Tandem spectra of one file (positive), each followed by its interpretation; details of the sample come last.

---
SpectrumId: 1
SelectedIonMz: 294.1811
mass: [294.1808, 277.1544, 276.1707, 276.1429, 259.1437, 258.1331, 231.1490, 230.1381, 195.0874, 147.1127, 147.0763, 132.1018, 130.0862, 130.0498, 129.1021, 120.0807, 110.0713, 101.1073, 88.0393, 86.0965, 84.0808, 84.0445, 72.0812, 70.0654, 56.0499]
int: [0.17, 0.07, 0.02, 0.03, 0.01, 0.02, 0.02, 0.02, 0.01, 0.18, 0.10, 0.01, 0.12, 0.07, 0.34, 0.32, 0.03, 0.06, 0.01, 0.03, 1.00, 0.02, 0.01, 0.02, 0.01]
label: ["C15H24N3O3+ (precursor)", "C15H21N2O3+ (loss of NH3)", null, null, null, null, null, null, null, "C6H15N2O2+", "C5H11N2O3+", null, "C6H12NO2+", "C5H8NO3+", "C6H13N2O+", "C8H10N+", null, "C5H13N2+", null, null, "C5H10N+", null, null, null, null]
Result: Tentatively Lysylphenylalanine, NCCCCC(N)C(=O)NC(Cc1ccccc1)C(=O)O or a related isomer (C15H23N3O3, [M+H]+). (p = 0.53). Observed at 27 s.
Chance of each structure for C15H23N3O3 [M+H]+: 0.37 Lysylphenylalanine, NCCCCC(N)C(=O)NC(Cc1ccccc1)C(=O)O; 0.06 phenylalanyllysine, NCCCCC(NC(=O)C(N)Cc1ccccc1)C(=O)O; 0.57 none of these

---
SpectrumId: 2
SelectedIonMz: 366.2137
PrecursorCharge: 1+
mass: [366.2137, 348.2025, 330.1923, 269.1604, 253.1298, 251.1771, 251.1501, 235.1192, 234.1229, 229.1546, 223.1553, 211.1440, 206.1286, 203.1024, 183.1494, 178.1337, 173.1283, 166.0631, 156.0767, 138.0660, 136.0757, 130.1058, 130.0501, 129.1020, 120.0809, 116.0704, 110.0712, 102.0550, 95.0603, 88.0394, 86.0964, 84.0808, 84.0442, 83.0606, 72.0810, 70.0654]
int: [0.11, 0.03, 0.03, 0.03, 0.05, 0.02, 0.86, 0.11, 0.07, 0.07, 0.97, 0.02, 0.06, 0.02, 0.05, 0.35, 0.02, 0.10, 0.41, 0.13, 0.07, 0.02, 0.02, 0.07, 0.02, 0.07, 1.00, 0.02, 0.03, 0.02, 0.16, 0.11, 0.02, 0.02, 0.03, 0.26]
label: ["C17H28N5O4+ (precursor)", null, null, null, "C11H17N4O3+", null, "C12H19N4O2+", "C11H15N4O2+", "C12H16N3O2+", "C11H21N2O3+", "C11H19N4O+", null, "C11H16N3O+", null, "C10H19N2O+", "C10H16N3+", null, null, "C6H10N3O2+", "C6H8N3O+", "C8H10NO+", null, null, "C6H13N2O+", null, "C5H10NO2+", "C5H8N3+", null, null, null, "C5H12N+", "C5H10N+", null, null, null, "C4H8N+"]
Result: Tentatively CC(C)CC(N)C(=O)NC(Cc1cnc[nH]1)C(=O)N1CCCC1C(=O)O or a related isomer (C17H27N5O4, [M+H]+). (p = 0.52). Observed at 31 s.

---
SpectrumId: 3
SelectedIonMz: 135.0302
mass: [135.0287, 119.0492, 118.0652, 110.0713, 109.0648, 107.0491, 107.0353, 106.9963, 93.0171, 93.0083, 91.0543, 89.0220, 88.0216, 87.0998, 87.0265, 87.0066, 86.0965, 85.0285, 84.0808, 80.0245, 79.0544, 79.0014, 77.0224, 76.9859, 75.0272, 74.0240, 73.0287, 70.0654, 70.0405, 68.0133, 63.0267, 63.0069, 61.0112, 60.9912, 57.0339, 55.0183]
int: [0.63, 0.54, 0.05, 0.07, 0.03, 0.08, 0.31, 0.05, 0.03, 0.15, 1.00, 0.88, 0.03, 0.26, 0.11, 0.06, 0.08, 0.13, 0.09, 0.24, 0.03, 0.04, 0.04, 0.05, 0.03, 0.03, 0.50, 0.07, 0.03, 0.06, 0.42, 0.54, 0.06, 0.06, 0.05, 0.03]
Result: Ion formula probably C5H3N4O+. This ion alone may not settle the call. Much of the strong signal is not assigned to this ion. Observed at 24 s.

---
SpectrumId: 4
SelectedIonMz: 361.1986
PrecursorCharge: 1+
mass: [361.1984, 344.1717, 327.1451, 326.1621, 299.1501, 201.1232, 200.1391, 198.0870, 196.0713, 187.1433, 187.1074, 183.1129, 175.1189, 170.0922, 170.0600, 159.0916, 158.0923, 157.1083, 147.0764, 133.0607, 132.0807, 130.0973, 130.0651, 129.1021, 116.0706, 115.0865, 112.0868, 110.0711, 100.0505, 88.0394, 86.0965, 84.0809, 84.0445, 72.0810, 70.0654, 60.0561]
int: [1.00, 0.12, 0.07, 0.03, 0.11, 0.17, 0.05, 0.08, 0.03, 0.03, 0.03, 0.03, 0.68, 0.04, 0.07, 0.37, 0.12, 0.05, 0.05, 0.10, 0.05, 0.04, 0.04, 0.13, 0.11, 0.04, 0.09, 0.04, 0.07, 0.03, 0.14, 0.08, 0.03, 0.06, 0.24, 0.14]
label: ["C17H25N6O3+ (precursor)", "C17H22N5O3+ (loss of NH3)", null, "C17H20N5O2+ (loss of H2O + NH3)", "C16H19N4O2+ (loss of CH6N2O)", "C9H17N2O3+", "C9H18N3O2+", "C8H12N3O3+", "C8H10N3O3+", "C9H19N2O2+", "C8H15N2O3+", "C9H15N2O2+", "C6H15N4O2+", "C7H12N3O2+", "C11H8NO+", "C10H11N2+", "C6H12N3O2+", "C6H13N4O+", "C5H11N2O3+", "C4H9N2O3+", "C9H10N+", "C5H12N3O+", "C9H8N+", "C6H13N2O+", "C5H10NO2+", "C5H11N2O+", "C5H10N3+", "C5H8N3+", "C3H6N3O+", "C3H6NO2+", "C5H12N+", "C5H10N+", "C4H6NO+", "C4H10N+", "C4H8N+", null]
Result: Tentatively tryptophylarginine, NC(N)=NCCCC(NC(=O)C(N)Cc1c[nH]c2ccccc12)C(=O)O or a related isomer (C17H24N6O3, [M+H]+). (p = 0.55). Observed at 27 s.
Chance of each structure for C17H24N6O3 [M+H]+: 0.55 tryptophylarginine, NC(N)=NCCCC(NC(=O)C(N)Cc1c[nH]c2ccccc12)C(=O)O; 0.10 N=C(N)NCCCC(N)C(=O)NC(Cc1c[nH]c2ccccc12)C(=O)O; 0.35 none of these

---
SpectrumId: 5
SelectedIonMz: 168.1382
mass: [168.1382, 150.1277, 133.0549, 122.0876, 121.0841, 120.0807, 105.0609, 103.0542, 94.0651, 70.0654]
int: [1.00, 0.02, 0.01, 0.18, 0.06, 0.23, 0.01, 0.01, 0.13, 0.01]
label: ["C10H18NO+ (precursor)", "C10H16N+ (loss of H2O)", null, null, null, "C8H10N+ (loss of C2H8O)", null, null, "C6H8N+ (loss of C4H10O)", null]
Result: Ion C10H18NO+, likely [M+H]+ of C10H17NO; structure open. (p = 0.88). Observed at 32 s.
Chance of each structure for C10H17NO [M+H]+: 0.17 2-[(2S)-butan-2-yl]-1-oxa-7-azaspiro[2.5]oct-7-ene, CCC(C)C1OC12C=NCCC2; 0.07 CCCC12CC(=NO)C(C)C1C2; 0.76 none of these

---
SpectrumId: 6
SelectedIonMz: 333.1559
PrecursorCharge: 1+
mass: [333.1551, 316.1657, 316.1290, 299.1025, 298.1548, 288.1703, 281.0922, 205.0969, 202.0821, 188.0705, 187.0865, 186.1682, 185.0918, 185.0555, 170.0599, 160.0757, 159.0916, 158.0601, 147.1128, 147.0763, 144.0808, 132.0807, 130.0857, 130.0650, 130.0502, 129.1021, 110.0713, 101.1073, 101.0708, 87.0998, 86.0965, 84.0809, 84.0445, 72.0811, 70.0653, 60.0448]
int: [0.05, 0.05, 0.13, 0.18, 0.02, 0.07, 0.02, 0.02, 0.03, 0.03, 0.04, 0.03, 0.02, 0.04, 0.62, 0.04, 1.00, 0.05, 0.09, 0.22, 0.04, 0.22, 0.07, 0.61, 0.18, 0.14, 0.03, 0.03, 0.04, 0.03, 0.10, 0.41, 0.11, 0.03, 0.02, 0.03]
label: ["C16H21N4O4+ (precursor)", null, "C16H18N3O4+ (loss of NH3)", null, null, null, null, null, null, null, "C11H11N2O+", null, null, "C7H9N2O4+", "C11H8NO+", null, "C10H11N2+", "C10H8NO+", "C6H15N2O2+", "C5H11N2O3+", "C10H10N+", "C9H10N+", "C6H12NO2+", "C9H8N+", "C5H8NO3+", "C6H13N2O+", null, null, null, null, "C5H12N+", "C5H10N+", "C4H6NO+", null, null, null]
Result: Tentatively tryptophylglutamine, NC(=O)CCC(NC(=O)C(N)Cc1c[nH]c2ccccc12)C(=O)O or a related isomer (C16H20N4O4, [M+H]+). (p = 0.53). Observed at 35 s.
Chance of each structure for C16H20N4O4 [M+H]+: 0.53 tryptophylglutamine, NC(=O)CCC(NC(=O)C(N)Cc1c[nH]c2ccccc12)C(=O)O; 0.03 Tryptophyl-Gamma-glutamate, NC(CCC(=O)NC(=O)C(N)Cc1c[nH]c2ccccc12)C(=O)O; 0.44 none of these

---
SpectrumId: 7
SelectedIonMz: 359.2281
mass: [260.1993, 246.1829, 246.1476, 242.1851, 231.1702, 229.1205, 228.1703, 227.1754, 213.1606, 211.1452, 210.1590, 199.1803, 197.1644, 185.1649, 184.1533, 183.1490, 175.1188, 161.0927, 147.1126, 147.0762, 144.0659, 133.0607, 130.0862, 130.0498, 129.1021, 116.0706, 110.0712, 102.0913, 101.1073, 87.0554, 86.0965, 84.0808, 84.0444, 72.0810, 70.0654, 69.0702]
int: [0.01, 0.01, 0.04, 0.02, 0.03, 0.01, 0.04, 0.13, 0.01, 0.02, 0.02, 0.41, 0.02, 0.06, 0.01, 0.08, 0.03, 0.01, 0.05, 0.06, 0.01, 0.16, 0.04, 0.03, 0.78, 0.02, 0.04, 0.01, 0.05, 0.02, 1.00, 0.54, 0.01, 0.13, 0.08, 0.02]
label: [null, null, null, null, null, null, "C11H22N3O2+", "C12H23N2O2+", null, null, null, "C11H23N2O+", null, "C10H21N2O+", null, "C10H19N2O+", null, null, "C6H15N2O2+", "C5H11N2O3+", null, "C4H9N2O3+", null, null, "C6H13N2O+", null, null, null, "C5H13N2+", null, "C5H12N+", "C5H10N+", null, "C4H10N+", "C4H8N+", null]
Result: Tentatively Ile-Leu-Asn, CCC(C)C(N)C(=O)NC(CC(C)C)C(=O)NC(CC(N)=O)C(=O)O or a related isomer (C16H30N4O5, [M+H]+). (p = 0.51). Observed at 35 s.
Chance of each structure for C16H30N4O5 [M+H]+: 0.05 Ile-Leu-Asn, CCC(C)C(N)C(=O)NC(CC(C)C)C(=O)NC(CC(N)=O)C(=O)O; 0.04 Leu-Ile-Asn, CCC(C)C(NC(=O)C(N)CC(C)C)C(=O)NC(CC(N)=O)C(=O)O; 0.04 Leu-Leu-Asn, CC(C)CC(N)C(=O)NC(CC(C)C)C(=O)NC(CC(N)=O)C(=O)O; 0.03 Ile-Ile-Asn, CCC(C)C(N)C(=O)NC(C(=O)NC(CC(N)=O)C(=O)O)C(C)CC; 0.84 none of these

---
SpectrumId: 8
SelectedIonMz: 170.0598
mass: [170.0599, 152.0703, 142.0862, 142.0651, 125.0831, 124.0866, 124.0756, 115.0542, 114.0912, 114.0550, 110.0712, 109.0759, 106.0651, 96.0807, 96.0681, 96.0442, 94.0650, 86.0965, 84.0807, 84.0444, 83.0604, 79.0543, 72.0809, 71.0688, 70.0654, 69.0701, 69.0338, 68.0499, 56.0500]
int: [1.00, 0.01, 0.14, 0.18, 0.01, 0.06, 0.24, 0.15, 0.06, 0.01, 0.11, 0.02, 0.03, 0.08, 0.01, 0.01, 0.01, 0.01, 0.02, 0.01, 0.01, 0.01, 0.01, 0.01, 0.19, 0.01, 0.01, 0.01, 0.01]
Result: Ion formula probably C11H8NO+. May be an in-source fragment. Observed at 31 s.

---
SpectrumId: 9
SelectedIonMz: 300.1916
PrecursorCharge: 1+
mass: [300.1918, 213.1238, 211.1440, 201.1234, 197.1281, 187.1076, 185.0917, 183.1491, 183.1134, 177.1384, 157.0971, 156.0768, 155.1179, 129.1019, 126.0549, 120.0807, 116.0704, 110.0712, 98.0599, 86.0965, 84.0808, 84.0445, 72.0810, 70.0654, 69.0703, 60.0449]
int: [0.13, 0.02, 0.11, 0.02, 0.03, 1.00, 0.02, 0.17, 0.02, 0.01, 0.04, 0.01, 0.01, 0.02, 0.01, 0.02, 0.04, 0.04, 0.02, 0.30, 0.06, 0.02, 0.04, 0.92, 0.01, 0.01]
label: ["C14H26N3O4+ (precursor)", null, "C11H19N2O2+ (loss of C3H7NO2)", null, null, "C8H15N2O3+", null, "C10H19N2O+", null, null, "C7H13N2O2+", null, null, null, null, null, null, "C5H8N3+", null, "C5H12N+", "C5H10N+", null, null, "C4H8N+", null, null]
Result: Ion C14H26N3O4+, likely [M+H]+ of C14H25N3O4; structure open. (p = 1.00). Observed at 35 s.
Chance of each structure for C14H25N3O4 [M+H]+: 0.16 Ile-Pro-Ala, CCC(C)C(N)C(=O)N1CCCC1C(=O)NC(C)C(=O)O; 0.11 Leu-Pro-Ala, CC(C)CC(N)C(=O)N1CCCC1C(=O)NC(C)C(=O)O; 0.73 none of these

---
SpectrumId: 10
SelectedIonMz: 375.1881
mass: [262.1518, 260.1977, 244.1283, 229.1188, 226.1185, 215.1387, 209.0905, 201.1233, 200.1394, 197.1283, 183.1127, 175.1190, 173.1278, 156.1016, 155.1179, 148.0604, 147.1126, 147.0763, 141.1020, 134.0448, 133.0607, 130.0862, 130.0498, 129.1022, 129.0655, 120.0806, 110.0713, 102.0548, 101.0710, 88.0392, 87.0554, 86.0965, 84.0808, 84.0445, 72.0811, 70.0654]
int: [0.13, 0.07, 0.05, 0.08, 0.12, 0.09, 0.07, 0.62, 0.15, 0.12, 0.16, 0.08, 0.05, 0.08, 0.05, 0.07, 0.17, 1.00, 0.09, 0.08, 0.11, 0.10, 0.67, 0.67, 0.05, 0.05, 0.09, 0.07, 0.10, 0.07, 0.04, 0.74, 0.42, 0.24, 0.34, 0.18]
label: [null, "C12H26N3O3+", "C10H18N3O4+", "C10H17N2O4+", "C10H16N3O3+", "C10H19N2O3+", null, "C9H17N2O3+", "C9H18N3O2+", "C10H17N2O2+", "C9H15N2O2+", "C6H15N4O2+", "C8H17N2O2+", "C8H14NO2+", "C8H15N2O+", "C5H10NO4+", "C6H15N2O2+", "C5H11N2O3+", "C7H13N2O+", "C4H8NO4+", "C4H9N2O3+", "C6H12NO2+", "C5H8NO3+", "C6H13N2O+", "C5H9N2O2+", "C8H10N+", "C5H8N3+", "C4H8NO2+", "C4H9N2O+", "C3H6NO2+", "C3H7N2O+", "C5H12N+", "C5H10N+", "C4H6NO+", "C4H10N+", "C4H8N+"]
Result: Tentatively Leu-Asp-Gln, CC(C)CC(N)C(=O)NC(CC(=O)O)C(=O)NC(CCC(N)=O)C(=O)O or a related isomer (C15H26N4O7, [M+H]+). (p = 0.52). Observed at 29 s.
Chance of each structure for C15H26N4O7 [M+H]+: 0.16 Leu-Asp-Gln, CC(C)CC(N)C(=O)NC(CC(=O)O)C(=O)NC(CCC(N)=O)C(=O)O; 0.84 none of these

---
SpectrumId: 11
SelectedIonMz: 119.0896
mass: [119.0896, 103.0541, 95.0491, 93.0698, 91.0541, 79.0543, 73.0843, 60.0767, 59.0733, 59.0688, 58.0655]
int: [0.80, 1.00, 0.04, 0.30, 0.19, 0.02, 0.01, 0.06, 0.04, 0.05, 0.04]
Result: No annotation. Observed at 27 s.

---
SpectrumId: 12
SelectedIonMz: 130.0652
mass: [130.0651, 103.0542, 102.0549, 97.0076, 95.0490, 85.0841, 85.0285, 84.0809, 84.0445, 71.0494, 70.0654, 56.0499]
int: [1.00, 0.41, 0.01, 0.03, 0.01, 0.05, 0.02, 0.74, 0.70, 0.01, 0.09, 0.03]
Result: Ion formula probably C9H8N+. Observed at 33 s.

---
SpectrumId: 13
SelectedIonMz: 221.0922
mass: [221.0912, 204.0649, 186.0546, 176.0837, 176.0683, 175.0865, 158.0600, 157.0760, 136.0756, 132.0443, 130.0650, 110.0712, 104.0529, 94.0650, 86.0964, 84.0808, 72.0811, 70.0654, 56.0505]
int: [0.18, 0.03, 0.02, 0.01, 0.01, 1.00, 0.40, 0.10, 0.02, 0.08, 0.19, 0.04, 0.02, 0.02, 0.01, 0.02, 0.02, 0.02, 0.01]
label: ["C11H13N2O3+ (precursor)", null, null, null, null, "C10H11N2O+ (loss of CH2O2)", "C10H8NO+ (loss of CH5NO2)", "C10H9N2+ (loss of CH2O2 + H2O)", null, "C8H6NO+ (loss of C3H7NO2)", "C9H8N+ (loss of C2H5NO3)", null, null, null, null, null, null, null, null]
Result: Tentatively Oxindolylalanine, NC(CC1C(=O)Nc2ccccc21)C(=O)O (C11H12N2O3, [M+H]+). (p = 0.64). Observed at 32 s.
Chance of each structure for C11H12N2O3 [M+H]+: 0.64 Oxindolylalanine, NC(CC1C(=O)Nc2ccccc21)C(=O)O; 0.04 O=C(O)C1CC2c3ccccc3NOC2N1; 0.04 2-(3-amino-2-oxo-3,4-dihydro-1H-quinolin-4-yl)acetic acid, NC1C(=O)Nc2ccccc2C1CC(=O)O; 0.03 O=C(O)C1CC2(O)c3ccccc3NC2N1; 0.25 none of these

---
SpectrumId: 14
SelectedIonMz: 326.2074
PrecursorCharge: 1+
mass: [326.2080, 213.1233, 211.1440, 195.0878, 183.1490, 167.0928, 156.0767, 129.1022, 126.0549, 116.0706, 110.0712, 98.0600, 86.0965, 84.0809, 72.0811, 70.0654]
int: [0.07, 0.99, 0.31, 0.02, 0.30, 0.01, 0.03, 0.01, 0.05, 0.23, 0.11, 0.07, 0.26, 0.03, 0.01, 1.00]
label: ["C16H28N3O4+ (precursor)", "C10H17N2O3+", "C11H19N2O2+", null, "C10H19N2O+", null, null, null, "C6H8NO2+", "C5H10NO2+", "C5H8N3+", "C5H8NO+", "C5H12N+", null, null, "C4H8N+"]
Result: Tentatively Ile-Pro-Pro, CCC(C)C(N)C(=O)N1CCCC1C(=O)N1CCCC1C(=O)O or a related isomer (C16H27N3O4, [M+H]+). (p = 0.57). Observed at 33 s.
Chance of each structure for C16H27N3O4 [M+H]+: 0.57 Ile-Pro-Pro, CCC(C)C(N)C(=O)N1CCCC1C(=O)N1CCCC1C(=O)O; 0.13 Leu-Pro-Pro, CC(C)CC(N)C(=O)N1CCCC1C(=O)N1CCCC1C(=O)O; 0.30 none of these

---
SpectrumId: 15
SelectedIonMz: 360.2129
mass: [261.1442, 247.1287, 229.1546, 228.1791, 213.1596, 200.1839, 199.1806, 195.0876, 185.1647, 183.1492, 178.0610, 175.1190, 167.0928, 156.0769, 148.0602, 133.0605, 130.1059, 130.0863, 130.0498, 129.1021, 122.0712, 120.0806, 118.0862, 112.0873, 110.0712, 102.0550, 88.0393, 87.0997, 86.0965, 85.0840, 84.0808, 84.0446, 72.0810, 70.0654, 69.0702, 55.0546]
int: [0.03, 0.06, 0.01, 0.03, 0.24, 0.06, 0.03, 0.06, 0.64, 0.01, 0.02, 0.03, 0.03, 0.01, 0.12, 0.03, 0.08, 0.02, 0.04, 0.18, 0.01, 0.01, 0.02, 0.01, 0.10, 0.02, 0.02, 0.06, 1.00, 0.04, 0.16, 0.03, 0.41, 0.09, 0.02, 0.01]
label: [null, "C10H19N2O5+", null, null, "C11H21N2O2+", null, null, null, "C10H21N2O+", null, null, null, null, null, "C5H10NO4+", null, null, null, null, "C6H13N2O+", null, null, null, null, "C5H8N3+", null, null, null, "C5H12N+", null, "C5H10N+", null, "C4H10N+", "C4H8N+", null, null]
Result: Tentatively Ile-Val-Glu, CCC(C)C(N)C(=O)NC(C(=O)NC(CCC(=O)O)C(=O)O)C(C)C or a related isomer (C16H29N3O6, [M+H]+). (p = 0.51). Observed at 37 s.
Chance of each structure for C16H29N3O6 [M+H]+: 0.18 Leu-Val-Glu, CC(C)CC(N)C(=O)NC(C(=O)NC(CCC(=O)O)C(=O)O)C(C)C; 0.09 Ile-Val-Glu, CCC(C)C(N)C(=O)NC(C(=O)NC(CCC(=O)O)C(=O)O)C(C)C; 0.04 Val-Leu-Glu, CC(C)CC(NC(=O)C(N)C(C)C)C(=O)NC(CCC(=O)O)C(=O)O; 0.69 none of these

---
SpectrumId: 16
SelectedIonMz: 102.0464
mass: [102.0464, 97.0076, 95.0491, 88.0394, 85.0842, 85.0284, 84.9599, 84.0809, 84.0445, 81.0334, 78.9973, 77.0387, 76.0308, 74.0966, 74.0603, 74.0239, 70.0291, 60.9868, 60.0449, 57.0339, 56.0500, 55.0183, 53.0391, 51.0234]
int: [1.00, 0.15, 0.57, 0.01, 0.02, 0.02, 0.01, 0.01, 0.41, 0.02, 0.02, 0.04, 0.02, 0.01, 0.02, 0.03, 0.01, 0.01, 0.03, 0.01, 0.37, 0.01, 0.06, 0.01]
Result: Fragments with one fitting formula: 53.0391 C4H5+. Observed at 31 s.

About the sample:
Source given for the study: environmental samples
Instrument: Q Exactive
Preparation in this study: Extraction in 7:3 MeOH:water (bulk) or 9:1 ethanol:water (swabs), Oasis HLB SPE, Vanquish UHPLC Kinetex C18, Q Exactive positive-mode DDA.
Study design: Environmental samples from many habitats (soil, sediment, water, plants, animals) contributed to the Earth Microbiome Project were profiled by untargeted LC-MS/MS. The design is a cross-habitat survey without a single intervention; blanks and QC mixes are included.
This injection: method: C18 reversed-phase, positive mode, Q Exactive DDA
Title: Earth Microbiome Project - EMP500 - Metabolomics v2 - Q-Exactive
